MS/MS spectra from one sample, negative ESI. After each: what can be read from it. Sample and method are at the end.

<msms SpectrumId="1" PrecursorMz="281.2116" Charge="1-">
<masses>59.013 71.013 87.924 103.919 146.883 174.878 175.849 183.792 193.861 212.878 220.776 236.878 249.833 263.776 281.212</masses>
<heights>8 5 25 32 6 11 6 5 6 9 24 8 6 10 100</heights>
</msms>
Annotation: Tentative composition C17H29O3-. A better scan would help confirm this. The spectrum may be mixed. Retention time: 0.1 min. Collision energy 40.

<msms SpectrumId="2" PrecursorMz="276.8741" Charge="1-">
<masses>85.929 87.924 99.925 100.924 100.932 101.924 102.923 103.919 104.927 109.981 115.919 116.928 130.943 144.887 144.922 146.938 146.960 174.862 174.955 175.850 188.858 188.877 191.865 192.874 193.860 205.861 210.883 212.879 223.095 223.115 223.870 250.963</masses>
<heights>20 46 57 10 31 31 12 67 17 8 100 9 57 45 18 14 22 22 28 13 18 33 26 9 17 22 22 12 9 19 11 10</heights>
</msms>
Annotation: Likely inorganic or metal-containing ion. Estimated probability 0.80. The spectrum may be mixed. Retention time: 0.1 min. Collision energy 40.

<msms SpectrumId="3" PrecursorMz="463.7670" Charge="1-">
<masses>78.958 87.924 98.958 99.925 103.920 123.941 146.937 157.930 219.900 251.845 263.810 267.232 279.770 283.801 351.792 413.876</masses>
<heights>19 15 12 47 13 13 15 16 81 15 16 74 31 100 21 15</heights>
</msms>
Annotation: Likely inorganic or metal-containing ion. Estimated probability 0.65. Retention time: 0.1 min. Collision energy 40.

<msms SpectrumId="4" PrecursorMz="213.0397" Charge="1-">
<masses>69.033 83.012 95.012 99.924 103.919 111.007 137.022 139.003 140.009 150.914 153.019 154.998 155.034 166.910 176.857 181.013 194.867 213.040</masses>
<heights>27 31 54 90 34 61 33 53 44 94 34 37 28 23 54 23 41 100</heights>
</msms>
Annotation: Tentative composition C9H9O6-. Estimated probability 0.56. The spectrum may be mixed. Retention time: 0.1 min. Collision energy 40.
Peak formulas, by exact mass: 69.033 C4H5O- | 83.012 C4H3O2- | 95.012 C5H3O2- | 111.007 C5H3O3- | 153.019 C7H5O4- (loss of C2H4O2) | 155.034 C7H7O4- (loss of C2H2O2) | 181.013 C8H5O5- (loss of CH4O) | 213.040 C9H9O6- precursor

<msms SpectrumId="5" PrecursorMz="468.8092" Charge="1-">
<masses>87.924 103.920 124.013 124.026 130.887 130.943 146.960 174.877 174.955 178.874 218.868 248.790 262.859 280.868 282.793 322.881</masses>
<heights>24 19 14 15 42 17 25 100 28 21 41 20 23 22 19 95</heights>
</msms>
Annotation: Likely inorganic or metal-containing ion. Estimated probability 0.80. The spectrum may be mixed. Retention time: 0.1 min. Collision energy 40.

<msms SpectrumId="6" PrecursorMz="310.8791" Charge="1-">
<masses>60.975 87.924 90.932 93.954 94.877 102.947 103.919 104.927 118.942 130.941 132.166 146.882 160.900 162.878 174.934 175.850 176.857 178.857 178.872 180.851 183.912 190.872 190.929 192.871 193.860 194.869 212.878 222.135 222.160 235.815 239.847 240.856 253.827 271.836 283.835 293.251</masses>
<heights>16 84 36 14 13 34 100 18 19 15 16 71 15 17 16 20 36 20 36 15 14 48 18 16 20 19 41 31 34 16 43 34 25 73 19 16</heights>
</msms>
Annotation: Likely inorganic or metal-containing ion. Estimated probability 0.80. The spectrum may be mixed. Retention time: 0.1 min. Collision energy 40.

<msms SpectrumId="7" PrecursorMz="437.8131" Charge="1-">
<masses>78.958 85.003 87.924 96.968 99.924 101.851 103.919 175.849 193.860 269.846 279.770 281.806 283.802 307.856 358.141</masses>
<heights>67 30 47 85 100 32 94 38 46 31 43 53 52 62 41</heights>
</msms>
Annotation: Likely inorganic or metal-containing ion. Estimated probability 0.80. The spectrum may be mixed. Retention time: 0.1 min. Collision energy 40.

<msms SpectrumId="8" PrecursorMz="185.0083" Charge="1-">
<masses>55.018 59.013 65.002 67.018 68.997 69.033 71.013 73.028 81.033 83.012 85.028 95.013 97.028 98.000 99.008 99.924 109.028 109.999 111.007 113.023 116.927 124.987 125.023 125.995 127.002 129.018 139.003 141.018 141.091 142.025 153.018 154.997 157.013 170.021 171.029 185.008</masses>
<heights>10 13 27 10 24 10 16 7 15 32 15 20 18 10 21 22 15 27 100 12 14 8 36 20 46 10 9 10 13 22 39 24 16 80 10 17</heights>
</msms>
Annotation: Tentative composition C7H5O6-. Estimated probability 0.84. The spectrum may be mixed. Retention time: 0.1 min. Collision energy 40.
Peak formulas, by exact mass: 55.018 C3H3O- | 65.002 C4HO- | 67.018 C4H3O- | 68.997 C3HO2- | 69.033 C4H5O- | 71.013 C3H3O2- | 83.012 C4H3O2- | 85.028 C4H5O2- (loss of C3O4) | 95.013 C5H3O2- (loss of C2H2O4) | 97.028 C5H5O2- (loss of C2O4) | 99.008 C4H3O3- (loss of C3H2O3) | 111.007 C5H3O3- (loss of C2H2O3) | 113.023 C5H5O3- (loss of C2O3) | 127.002 C5H3O4- (loss of C2H2O2) | 129.018 C5H5O4- (loss of C2O2) | 141.018 C6H5O4- (loss of CO2) | 157.013 C6H5O5- (loss of CO) | 185.008 C7H5O6- precursor

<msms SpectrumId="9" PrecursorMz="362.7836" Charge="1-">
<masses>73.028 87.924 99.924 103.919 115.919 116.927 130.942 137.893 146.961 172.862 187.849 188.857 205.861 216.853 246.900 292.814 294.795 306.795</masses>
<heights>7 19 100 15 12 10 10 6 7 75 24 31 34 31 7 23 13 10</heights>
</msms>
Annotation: Likely inorganic or metal-containing ion. Estimated probability 0.80. The spectrum may be mixed. Retention time: 0.1 min. Collision energy 40.

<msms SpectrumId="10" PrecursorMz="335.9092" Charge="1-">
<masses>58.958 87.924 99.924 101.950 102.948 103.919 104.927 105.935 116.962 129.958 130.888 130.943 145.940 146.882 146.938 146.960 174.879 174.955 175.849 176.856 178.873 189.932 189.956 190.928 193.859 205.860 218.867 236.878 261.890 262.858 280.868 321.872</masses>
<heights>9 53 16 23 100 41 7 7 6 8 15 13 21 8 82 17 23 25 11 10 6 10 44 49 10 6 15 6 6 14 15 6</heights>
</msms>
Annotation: Likely inorganic or metal-containing ion. Estimated probability 0.80. The spectrum may be mixed. Retention time: 0.1 min. Collision energy 40.

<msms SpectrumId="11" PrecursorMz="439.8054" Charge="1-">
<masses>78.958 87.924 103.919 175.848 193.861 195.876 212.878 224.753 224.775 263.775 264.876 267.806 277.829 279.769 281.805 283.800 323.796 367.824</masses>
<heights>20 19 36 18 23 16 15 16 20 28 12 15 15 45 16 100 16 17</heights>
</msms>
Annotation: Likely inorganic or metal-containing ion. Estimated probability 0.80. The spectrum may be mixed. Retention time: 0.1 min. Collision energy 40.

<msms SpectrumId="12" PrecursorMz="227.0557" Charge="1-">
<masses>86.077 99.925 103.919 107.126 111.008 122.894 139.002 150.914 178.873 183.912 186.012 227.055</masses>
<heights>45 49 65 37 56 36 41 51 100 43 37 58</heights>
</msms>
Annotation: Tentative composition C10H11O6-. A better scan would help confirm this. The spectrum may be mixed. Retention time: 0.1 min. Collision energy 40.

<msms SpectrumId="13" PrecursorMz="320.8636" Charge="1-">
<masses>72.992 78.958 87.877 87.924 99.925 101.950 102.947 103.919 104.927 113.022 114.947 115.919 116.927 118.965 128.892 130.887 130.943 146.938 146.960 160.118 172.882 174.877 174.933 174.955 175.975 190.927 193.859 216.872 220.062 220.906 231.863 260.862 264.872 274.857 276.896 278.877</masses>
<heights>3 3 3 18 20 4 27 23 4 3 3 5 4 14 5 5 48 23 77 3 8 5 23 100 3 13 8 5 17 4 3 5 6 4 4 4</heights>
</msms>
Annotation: Likely inorganic or metal-containing ion. Estimated probability 0.80. The spectrum may be mixed. Retention time: 0.1 min. Collision energy 40.

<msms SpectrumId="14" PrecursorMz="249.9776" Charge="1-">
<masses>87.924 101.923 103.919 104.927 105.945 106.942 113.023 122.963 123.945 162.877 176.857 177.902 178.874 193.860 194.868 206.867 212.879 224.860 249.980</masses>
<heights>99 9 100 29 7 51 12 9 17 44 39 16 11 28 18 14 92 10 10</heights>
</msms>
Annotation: Likely inorganic or metal-containing ion. Estimated probability 0.80. The spectrum may be mixed. Retention time: 0.1 min. Collision energy 40.

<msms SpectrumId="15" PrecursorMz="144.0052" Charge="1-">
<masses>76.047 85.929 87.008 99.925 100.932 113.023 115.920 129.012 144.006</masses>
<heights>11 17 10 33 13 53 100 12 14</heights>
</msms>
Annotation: Likely inorganic or metal-containing ion. Estimated probability 0.80. The spectrum may be mixed. Retention time: 0.1 min. Collision energy 40.

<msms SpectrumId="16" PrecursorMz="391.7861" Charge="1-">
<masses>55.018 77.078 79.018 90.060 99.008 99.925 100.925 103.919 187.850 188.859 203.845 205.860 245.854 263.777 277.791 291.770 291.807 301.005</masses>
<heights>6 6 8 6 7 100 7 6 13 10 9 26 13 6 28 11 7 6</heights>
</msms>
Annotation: Likely inorganic or metal-containing ion. Estimated probability 0.80. The spectrum may be mixed. Retention time: 0.1 min. Collision energy 40.

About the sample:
Organism or sample type: Edwardsiella tarda
Acquired on: Agilent 6470A
Preparation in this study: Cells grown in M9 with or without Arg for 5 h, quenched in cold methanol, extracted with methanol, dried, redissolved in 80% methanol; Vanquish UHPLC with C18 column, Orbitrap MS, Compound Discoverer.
Material: Bacterial cells
Treatment: exogenous L-arginine
Strain: ATCC 15947
Medium: M9 minimal medium
Time: 5 h
Project: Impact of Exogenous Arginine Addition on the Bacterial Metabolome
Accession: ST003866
